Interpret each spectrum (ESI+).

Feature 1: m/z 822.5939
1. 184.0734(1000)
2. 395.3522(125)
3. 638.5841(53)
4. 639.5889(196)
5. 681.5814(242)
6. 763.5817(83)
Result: Ion formula probably C47H85NO8P+. Likely class: Glycerophospholipids. RT = 22.5 min.
Peaks:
m/z 184.0734 C5H15NO4P+
m/z 395.3522 C25H47O3+
m/z 681.5814 C45H77O4+ (C2H8NO4P lost)

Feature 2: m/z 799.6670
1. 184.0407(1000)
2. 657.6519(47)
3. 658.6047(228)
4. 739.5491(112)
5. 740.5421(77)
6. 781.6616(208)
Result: Ion formula probably C46H92N2O6P+. This scan alone may not settle the call. RT = 22.5 min

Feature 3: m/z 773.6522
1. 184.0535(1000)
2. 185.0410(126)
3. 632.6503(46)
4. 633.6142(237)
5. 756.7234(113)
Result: Ion formula probably C44H90N2O6P+. This scan alone may not settle the call. RT = 22.6 min

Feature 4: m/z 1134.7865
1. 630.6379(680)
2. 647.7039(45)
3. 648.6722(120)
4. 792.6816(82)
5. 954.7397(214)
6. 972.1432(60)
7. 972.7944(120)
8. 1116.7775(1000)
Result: Ion formula probably C60H112NO18+. RT = 22.6 min.
Peaks:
m/z 647.7039 C45H91O+
m/z 954.7397 C58H100NO9+ (C2H12O9 lost)
m/z 1116.7775 C60H110NO17+ (H2O lost)
Ranked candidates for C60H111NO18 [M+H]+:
0.09 CCCCCCCCC=CCCCCCCCCCCCCCC(=O)NC(COC1OC(CO)C(OC2OC(CO)C(OC3OC(CO)C(O)C(O)C3O)C(O)C2O)C(O)C1O)C(O)C=CCCCCCCCCCCCCC
0.03 iGb3Cer d18:1/24:1, CCCCCCCCC=CCCCCCCCCCCCCCC(=O)NC(COC1OC(CO)C(OC2OC(CO)C(O)C(OC3OC(CO)C(O)C(O)C3O)C2O)C(O)C1O)C(O)C=CCCCCCCCCCCCCC
0.88 something else

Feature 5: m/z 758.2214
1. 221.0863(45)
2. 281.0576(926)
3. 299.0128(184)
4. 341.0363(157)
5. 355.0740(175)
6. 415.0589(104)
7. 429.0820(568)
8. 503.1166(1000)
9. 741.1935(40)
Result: Likely siloxane background ion. This scan alone may not settle the call. RT = 22.7 min

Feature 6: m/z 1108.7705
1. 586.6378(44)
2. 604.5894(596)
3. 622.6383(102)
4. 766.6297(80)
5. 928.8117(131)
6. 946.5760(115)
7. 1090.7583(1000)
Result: Ion formula probably C58H110NO18+. RT = 22.7 min.
Peaks:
m/z 1090.7583 C58H108NO17+ (H2O lost)
Ranked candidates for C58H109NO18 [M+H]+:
0.29 CCCCCCCCCCCCCC=CC(O)C(COC1OC(CO)C(OC2OC(CO)C(OC3OC(CO)C(O)C(O)C3O)C(O)C2O)C(O)C1O)NC(=O)CCCCCCCCCCCCCCCCCCCCC
0.03 iGb3Cer d18:1/22:0, CCCCCCCCCCCCCC=CC(O)C(COC1OC(CO)C(OC2OC(CO)C(O)C(OC3OC(CO)C(O)C(O)C3O)C2O)C(O)C1O)NC(=O)CCCCCCCCCCCCCCCCCCCCC
0.68 something else

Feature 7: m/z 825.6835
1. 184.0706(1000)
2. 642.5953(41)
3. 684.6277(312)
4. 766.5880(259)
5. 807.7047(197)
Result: Ion formula probably C48H94N2O6P+. RT = 22.7 min

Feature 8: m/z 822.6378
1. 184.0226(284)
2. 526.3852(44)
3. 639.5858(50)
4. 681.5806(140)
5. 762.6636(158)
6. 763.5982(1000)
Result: Ion formula probably C48H89NO7P+. This scan alone may not settle the call. RT = 22.8 min.
Peaks:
m/z 526.3852 C26H57NO7P+
m/z 763.5982 C46H84O6P+ (C2H5NO lost)

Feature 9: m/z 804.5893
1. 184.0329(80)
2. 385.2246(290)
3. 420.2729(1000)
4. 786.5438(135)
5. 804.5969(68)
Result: Composition C47H83NO7P+; not identified further. This scan alone may not settle the call. RT = 22.8 min

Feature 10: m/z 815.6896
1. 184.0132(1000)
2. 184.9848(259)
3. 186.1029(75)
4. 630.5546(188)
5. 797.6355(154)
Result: Ion formula probably C47H94N2O6P+. What was isolated is the M+2 isotope of that ion. RT = 22.8 min

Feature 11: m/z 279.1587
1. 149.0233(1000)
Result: Likely formula C16H22O4 ([M+H]+, ion C16H23O4+). RT = 22.9 min.
Peaks:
m/z 149.0233 C8H5O3+ (C8H18O lost)
Ranked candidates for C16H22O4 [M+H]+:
0.29 Diisobutyl phthalate, CC(C)COC(=O)c1ccccc1C(=O)OCC(C)C
0.09 Dibutyl phthalate, CCCCOC(=O)c1ccccc1C(=O)OCCCC
0.06 Octyl hydrogen phthalate, CCCCCCCCOC(=O)c1ccccc1C(=O)O
0.56 something else

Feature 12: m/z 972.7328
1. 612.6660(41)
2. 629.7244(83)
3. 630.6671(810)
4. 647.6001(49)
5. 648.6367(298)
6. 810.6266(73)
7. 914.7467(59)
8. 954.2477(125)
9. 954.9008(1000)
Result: Ion formula probably C54H102NO13+. RT = 22.9 min

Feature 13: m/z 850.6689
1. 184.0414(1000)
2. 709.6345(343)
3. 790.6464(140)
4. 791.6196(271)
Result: Ion formula probably C50H93NO7P+. This scan alone may not settle the call. RT = 22.9 min

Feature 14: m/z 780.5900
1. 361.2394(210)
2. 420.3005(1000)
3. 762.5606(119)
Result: Composition C45H83NO7P+; not identified further. This scan alone may not settle the call. RT = 23.0 min.
Peaks:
m/z 361.2394 C25H31NO+•

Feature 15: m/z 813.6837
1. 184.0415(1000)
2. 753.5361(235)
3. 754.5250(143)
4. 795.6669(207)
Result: Ion formula probably C47H94N2O6P+. This scan alone may not settle the call. RT = 23.0 min

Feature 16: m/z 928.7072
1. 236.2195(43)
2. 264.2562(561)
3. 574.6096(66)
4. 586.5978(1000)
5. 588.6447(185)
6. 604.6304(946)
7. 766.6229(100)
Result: Composition C52H98NO12+; not identified further. This scan alone may not settle the call. RT = 23.1 min

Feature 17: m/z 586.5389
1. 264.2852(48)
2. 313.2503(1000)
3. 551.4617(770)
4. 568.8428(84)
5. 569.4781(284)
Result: Ion formula probably C35H72NO5+. This scan alone may not settle the call. Some main peaks are unassigned, so the spectrum may be mixed. RT = 23.1 min

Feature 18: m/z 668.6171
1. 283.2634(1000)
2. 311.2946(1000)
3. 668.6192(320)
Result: Ion formula probably C41H82NO5+. RT = 23.1 min.
Peaks:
m/z 283.2634 C18H35O2+
m/z 311.2946 C20H39O2+
m/z 668.6192 C41H82NO5+ (precursor)

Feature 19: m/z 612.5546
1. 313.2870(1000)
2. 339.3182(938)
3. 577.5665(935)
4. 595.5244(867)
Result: Ion formula probably C37H74NO5+. This scan alone may not settle the call. RT = 23.1 min

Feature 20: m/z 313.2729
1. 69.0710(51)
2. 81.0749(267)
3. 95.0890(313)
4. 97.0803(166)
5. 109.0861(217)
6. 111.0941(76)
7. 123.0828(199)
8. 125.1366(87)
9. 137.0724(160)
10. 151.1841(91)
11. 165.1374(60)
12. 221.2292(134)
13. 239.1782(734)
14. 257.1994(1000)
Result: Composition C19H37O3+; not identified further. This scan alone may not settle the call. Some main peaks are unassigned, so the spectrum may be mixed. RT = 23.2 min

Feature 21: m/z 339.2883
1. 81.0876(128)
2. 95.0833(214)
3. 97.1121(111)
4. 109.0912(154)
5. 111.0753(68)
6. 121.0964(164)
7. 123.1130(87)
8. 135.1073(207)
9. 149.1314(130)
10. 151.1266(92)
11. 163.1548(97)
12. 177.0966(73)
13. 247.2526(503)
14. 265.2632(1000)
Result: Composition C21H39O3+; not identified further. This scan alone may not settle the call. Some main peaks are unassigned, so the spectrum may be mixed. RT = 23.2 min

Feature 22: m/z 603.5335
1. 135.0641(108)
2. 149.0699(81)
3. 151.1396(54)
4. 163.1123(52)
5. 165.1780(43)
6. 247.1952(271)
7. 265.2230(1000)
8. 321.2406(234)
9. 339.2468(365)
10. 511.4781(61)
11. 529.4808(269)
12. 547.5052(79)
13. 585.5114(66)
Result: Ion formula probably C39H71O4+. RT = 23.3 min

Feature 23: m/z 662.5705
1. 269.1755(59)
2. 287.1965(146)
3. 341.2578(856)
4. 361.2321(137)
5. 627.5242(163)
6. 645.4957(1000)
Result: Composition C41H76NO5+; not identified further. This scan alone may not settle the call. Some main peaks are unassigned, so the spectrum may be mixed. RT = 23.3 min

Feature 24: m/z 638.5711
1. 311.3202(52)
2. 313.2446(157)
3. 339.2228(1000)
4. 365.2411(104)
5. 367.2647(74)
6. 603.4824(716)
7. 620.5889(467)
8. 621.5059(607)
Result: Ion formula probably C39H76NO5+. Some main peaks are unassigned, so the spectrum may be mixed. RT = 23.4 min

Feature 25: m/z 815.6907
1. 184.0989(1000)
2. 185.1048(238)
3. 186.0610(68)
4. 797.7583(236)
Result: Tentatively the lipid SM 42:2;O2 (C47H93N2O6P, [M+H]+). What was isolated is the M+2 isotope of that ion. RT = 23.4 min

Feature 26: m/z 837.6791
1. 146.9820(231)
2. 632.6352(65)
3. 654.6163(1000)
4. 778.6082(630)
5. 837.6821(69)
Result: Probably SM 42:1;O2, C47H95N2O6P, as [M+Na]+. RT = 23.5 min.
Peaks:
m/z 146.9820 C2H5NaO4P+
m/z 632.6352 C42H82NO2+
m/z 778.6082 C44H86NNaO6P+ (C3H9N lost)
m/z 837.6821 C47H95N2NaO6P+ (precursor)

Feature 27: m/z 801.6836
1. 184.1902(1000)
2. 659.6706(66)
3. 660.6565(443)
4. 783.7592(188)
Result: Ion formula probably C46H94N2O6P+. Some main peaks are unassigned, so the spectrum may be mixed. RT = 23.5 min

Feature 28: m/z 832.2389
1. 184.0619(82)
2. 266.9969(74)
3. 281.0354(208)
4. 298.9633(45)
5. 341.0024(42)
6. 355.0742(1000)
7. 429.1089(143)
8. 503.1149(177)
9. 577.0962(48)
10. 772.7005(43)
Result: Likely siloxane background ion. This scan alone may not settle the call. RT = 23.5 min

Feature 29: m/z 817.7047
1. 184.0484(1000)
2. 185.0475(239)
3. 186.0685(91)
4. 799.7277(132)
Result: Ion formula probably C47H96N2O6P+. What was isolated is the M+2 isotope of that ion. RT = 23.6 min

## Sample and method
Source: Homo sapiens
Instrument: LTQ Orbitrap Velos
Sample metadata: method: positive ion mode lipidomics, LC-MS/MS; material: cultured cells (lipid extract); time: 48 h post infection; treatment: Zika virus infection; strain: Huh7 cell line
Data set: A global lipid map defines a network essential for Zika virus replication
Tags: lipidomics, Zika virus
